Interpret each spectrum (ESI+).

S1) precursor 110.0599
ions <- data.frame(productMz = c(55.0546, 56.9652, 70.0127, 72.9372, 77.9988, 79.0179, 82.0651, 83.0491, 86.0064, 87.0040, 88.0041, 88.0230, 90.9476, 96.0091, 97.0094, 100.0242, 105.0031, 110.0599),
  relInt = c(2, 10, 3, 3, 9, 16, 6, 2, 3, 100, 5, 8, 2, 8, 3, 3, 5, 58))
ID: Best ion formula, uncertain: C6H8NO+. A better scan would help confirm this. Much of the strong signal is not assigned to this ion. tR 0.2 min.

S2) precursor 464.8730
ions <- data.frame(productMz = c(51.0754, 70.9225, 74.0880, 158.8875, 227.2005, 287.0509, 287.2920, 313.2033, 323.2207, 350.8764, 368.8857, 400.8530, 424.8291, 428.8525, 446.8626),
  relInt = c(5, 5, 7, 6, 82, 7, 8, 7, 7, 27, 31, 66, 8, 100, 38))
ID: Likely inorganic or metal-containing ion. tR 0.2 min.

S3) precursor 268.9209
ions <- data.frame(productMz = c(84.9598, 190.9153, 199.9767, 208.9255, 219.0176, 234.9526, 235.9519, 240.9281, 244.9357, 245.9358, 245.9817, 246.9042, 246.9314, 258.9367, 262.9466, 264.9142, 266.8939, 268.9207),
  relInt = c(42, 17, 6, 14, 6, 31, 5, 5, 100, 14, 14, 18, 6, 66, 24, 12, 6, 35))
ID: Likely inorganic or metal-containing ion. tR 0.2 min.

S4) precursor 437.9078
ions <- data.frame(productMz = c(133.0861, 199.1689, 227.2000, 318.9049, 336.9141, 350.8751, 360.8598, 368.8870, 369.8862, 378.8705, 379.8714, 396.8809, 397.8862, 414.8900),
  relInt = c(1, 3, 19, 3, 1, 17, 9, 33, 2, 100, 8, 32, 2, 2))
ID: Likely inorganic or metal-containing ion. tR 0.2 min.

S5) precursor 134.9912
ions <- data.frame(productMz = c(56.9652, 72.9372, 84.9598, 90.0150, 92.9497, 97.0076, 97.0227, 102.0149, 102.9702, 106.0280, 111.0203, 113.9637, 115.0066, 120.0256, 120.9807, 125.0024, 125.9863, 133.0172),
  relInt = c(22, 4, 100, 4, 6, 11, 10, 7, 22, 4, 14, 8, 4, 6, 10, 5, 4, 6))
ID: Likely inorganic or metal-containing ion. A better scan would help confirm this. tR 0.2 min.

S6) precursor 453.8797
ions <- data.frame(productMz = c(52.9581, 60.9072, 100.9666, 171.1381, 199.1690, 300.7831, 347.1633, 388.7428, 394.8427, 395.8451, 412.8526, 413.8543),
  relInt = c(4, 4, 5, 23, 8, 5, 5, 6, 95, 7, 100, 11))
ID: Likely inorganic or metal-containing ion. tR 0.2 min.

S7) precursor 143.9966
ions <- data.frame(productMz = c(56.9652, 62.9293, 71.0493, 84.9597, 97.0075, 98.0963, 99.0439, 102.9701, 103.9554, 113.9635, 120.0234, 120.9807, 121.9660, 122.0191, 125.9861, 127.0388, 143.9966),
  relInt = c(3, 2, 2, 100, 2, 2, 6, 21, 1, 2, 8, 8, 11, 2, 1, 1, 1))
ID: Likely inorganic or metal-containing ion. tR 0.2 min.

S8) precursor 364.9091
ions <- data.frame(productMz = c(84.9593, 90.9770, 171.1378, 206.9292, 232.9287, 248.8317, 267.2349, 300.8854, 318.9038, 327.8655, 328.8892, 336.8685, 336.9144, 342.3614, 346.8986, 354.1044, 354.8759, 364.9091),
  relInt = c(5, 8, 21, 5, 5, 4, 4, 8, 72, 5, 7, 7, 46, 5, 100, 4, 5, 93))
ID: Likely inorganic or metal-containing ion. tR 0.2 min.

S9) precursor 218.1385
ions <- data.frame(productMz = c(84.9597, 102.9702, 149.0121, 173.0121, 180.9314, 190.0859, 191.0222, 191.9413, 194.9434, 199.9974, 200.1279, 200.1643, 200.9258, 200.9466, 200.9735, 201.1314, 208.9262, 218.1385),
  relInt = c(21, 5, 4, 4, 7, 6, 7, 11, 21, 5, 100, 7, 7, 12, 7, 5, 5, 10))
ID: Best ion formula, uncertain: C10H20NO4+. tR 0.2 min.
Assigned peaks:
200.1279 = C10H18NO3+ loss of H2O
218.1385 = precursor

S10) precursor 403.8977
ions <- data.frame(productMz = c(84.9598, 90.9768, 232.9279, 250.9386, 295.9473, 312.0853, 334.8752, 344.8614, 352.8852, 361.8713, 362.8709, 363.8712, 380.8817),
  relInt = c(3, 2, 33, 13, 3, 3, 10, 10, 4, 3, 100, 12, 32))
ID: Likely inorganic or metal-containing ion. tR 0.2 min.

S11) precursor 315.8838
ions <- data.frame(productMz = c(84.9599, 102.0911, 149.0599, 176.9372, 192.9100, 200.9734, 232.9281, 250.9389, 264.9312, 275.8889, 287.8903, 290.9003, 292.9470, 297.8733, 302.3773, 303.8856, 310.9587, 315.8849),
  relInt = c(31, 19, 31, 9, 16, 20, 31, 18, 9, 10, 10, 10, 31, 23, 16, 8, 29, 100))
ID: Likely inorganic or metal-containing ion. tR 0.2 min.

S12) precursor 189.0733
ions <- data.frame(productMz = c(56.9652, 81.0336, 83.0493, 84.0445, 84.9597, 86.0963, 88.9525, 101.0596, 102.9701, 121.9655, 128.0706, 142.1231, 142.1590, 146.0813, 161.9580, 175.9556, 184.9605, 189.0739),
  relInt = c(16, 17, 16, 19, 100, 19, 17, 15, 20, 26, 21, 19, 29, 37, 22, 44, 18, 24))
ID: By mass alone: 84.0445 C4H6NO+. tR 0.2 min.

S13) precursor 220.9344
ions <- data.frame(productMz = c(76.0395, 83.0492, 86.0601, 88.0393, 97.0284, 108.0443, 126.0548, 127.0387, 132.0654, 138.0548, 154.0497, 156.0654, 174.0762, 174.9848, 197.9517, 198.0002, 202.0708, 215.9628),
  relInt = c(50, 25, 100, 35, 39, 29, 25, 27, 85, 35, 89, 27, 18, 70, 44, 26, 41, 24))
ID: Likely inorganic or metal-containing ion. A better scan would help confirm this. tR 0.2 min.

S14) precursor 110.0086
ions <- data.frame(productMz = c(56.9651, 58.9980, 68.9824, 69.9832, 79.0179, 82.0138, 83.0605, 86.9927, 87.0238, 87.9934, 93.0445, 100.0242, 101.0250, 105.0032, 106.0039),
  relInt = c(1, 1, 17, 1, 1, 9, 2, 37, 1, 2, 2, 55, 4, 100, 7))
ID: Likely magnesium adduct ion: MgC3H4NO2+. tR 0.2 min.

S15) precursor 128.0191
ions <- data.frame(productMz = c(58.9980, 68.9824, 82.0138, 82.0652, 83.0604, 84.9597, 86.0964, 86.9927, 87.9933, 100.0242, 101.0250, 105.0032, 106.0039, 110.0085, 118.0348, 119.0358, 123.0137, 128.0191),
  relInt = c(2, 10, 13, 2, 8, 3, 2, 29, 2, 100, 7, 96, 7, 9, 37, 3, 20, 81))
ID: Likely magnesium adduct ion: MgC3H6NO3+. tR 0.3 min.

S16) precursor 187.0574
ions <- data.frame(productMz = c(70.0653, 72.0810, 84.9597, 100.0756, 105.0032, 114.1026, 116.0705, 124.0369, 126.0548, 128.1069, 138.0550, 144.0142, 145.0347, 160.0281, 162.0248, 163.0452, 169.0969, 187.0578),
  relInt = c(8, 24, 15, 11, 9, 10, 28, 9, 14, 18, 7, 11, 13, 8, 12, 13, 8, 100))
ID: No annotation. tR 0.3 min.

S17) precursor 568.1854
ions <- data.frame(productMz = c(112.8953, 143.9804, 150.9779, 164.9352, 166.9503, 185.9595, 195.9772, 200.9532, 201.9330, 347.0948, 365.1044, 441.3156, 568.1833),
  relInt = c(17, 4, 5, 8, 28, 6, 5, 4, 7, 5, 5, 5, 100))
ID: The ion is C20H35NNaO16+. A better scan would help confirm this. tR 0.3 min.

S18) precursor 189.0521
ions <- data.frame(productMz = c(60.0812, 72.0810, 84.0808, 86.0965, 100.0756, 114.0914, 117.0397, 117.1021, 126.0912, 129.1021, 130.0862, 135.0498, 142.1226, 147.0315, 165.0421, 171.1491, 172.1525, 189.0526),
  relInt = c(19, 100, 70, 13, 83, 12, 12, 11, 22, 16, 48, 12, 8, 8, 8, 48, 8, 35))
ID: By mass alone: 100.0756 C5H10NO+, 84.0808 C5H10N+, 72.0810 C4H10N+, 60.0812 C3H10N+. tR 0.3 min.

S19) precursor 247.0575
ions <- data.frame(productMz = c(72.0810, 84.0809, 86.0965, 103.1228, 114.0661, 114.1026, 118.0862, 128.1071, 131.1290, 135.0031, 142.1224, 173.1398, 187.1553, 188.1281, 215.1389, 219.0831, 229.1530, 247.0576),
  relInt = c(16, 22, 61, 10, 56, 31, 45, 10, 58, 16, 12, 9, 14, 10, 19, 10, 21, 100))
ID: By mass alone: 118.0862 C5H12NO2+, 114.1026 C5H12N3+, 114.0661 C4H8N3O+, 86.0965 C5H12N+, 84.0809 C5H10N+, 72.0810 C4H10N+. tR 0.3 min.

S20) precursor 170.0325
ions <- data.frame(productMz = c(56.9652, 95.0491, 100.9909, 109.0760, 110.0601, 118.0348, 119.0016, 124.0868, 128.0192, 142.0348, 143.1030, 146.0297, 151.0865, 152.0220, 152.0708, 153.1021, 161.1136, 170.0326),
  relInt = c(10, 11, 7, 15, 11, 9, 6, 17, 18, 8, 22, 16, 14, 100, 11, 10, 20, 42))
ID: Best ion formula, uncertain: C4H9KN3O2+. Another ion of the same compound would help confirm this. tR 0.3 min.

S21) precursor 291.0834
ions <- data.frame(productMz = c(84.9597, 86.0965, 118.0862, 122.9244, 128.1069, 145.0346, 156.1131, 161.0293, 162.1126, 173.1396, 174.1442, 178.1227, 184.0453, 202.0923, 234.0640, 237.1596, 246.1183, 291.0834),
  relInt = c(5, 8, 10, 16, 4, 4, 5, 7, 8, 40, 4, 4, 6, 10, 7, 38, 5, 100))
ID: By mass alone: 156.1131 C7H14N3O+, 128.1069 C7H14NO+, 118.0862 C5H12NO2+, 86.0965 C5H12N+. tR 0.3 min.

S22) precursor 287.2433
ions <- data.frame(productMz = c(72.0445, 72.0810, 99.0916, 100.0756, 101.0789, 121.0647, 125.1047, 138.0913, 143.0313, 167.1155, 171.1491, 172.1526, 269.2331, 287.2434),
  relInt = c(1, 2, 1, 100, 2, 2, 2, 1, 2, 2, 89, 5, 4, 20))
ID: Likely N1,N12-Diacetylspermine, CC(=O)NCCCNCCCCNCCCNC(C)=O (C14H30N4O2, [M+H]+). Likely class: Carboximidic acids and derivatives. tR 0.3 min.
Chance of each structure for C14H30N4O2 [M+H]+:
73% N1,N12-Diacetylspermine, CC(=O)NCCCNCCCCNCCCNC(C)=O
27% none of these
Assigned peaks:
100.0756 = C5H10NO+ (*CCCNC(C)=O)
171.1491 = C9H19N2O+ (*CCCCNCCCNC(C)=O)
269.2331 = C14H29N4O+ loss of H2O
287.2434 = precursor

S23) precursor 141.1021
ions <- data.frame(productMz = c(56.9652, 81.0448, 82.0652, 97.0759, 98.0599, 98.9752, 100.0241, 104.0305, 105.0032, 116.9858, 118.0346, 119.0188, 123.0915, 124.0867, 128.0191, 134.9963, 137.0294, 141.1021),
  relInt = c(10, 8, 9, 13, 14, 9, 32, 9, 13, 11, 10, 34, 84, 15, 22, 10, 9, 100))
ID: Ion C7H13N2O+, likely [M+H]+ of C7H12N2O; structure open. tR 0.3 min.

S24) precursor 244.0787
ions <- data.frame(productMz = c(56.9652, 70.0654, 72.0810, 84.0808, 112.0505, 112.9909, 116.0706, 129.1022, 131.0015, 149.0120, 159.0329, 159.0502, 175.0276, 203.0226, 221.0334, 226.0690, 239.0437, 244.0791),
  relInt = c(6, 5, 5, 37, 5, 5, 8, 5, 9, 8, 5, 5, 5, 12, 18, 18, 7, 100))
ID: Best ion formula, uncertain: C8H15NNaO6+. A better scan would help confirm this. tR 0.3 min.

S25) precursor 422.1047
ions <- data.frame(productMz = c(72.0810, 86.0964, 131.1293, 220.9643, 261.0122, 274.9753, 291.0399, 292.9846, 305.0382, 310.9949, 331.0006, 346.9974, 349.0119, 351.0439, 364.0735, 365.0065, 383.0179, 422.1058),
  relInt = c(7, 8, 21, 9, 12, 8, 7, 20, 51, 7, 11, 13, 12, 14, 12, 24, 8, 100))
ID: By mass alone: 131.1293 C5H15N4+, 86.0964 C5H12N+, 72.0810 C4H10N+. tR 0.3 min.

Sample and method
Sample origin: Homo sapiens
Acquired on: Q Exactive
Study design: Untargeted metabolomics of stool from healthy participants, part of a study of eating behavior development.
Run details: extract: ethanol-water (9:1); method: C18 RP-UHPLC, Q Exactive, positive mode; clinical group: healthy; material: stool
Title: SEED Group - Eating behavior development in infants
Keywords: Metabolomics
